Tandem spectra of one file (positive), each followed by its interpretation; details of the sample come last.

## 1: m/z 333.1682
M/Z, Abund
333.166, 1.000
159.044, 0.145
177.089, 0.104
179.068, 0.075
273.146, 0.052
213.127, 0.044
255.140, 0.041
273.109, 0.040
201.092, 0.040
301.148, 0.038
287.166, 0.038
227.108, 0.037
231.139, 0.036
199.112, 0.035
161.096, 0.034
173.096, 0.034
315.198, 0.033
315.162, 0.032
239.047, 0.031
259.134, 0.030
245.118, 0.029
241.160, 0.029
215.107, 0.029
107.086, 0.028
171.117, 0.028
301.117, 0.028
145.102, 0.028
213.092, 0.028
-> Mass differences fit C2H4O2 to 273.146. Small ions: 145.102 C11H13+, 107.086 C8H11+. Retention 765 s.

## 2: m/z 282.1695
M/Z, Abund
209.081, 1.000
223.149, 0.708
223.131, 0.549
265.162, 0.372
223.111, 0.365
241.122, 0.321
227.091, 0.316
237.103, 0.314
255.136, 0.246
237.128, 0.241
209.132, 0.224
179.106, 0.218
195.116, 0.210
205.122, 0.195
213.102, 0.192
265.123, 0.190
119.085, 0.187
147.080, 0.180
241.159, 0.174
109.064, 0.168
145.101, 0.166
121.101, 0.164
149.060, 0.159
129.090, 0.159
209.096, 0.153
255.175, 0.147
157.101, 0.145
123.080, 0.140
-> Probably not a sample metabolite as such: calcium adduct ion, CaC10H27N4ONa+. (p = 0.50). Retention 734 s.

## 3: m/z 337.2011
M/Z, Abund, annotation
235.133, 1.000, C14H19O3+ (C5H10O2 lost)
151.075, 0.257, C9H11O2+ (C10H18O3 lost)
97.028, 0.231, C5H5O2+
337.197, 0.231, C19H29O5+ (precursor)
207.138, 0.135, C13H19O2+ (C6H10O3 lost)
305.174, 0.111, C18H25O4+ (CH4O lost)
189.127, 0.090, C13H17O+ (C6H12O4 lost)
305.070, 0.073, 
217.123, 0.066, C14H17O2+ (C5H12O3 lost)
161.097, 0.061, C11H13O+ (C8H16O4 lost)
191.143, 0.055, C13H19O+ (C6H10O4 lost)
129.055, 0.054, C6H9O3+
175.112, 0.045, C12H15O+ (C7H14O4 lost)
249.109, 0.037, 
259.133, 0.036, 
149.024, 0.034, 
231.138, 0.033, 
203.107, 0.032, 
189.092, 0.031, 
277.122, 0.030, 
73.065, 0.027, 
231.102, 0.027, 
179.071, 0.026, 
213.128, 0.026, 
171.117, 0.025, 
-> C19H29O5+; most likely C19H28O5 as [M+H]+. No structure assigned. (p = 0.82). Retention 709 s.

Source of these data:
Source given for the study: environmental samples
MS platform: Q Exactive
Preparation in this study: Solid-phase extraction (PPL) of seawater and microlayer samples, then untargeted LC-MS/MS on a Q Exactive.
Sample metadata: setting: seaspray mesocosm; material: total organic matter; extract: solid-phase extraction (PPL)
Data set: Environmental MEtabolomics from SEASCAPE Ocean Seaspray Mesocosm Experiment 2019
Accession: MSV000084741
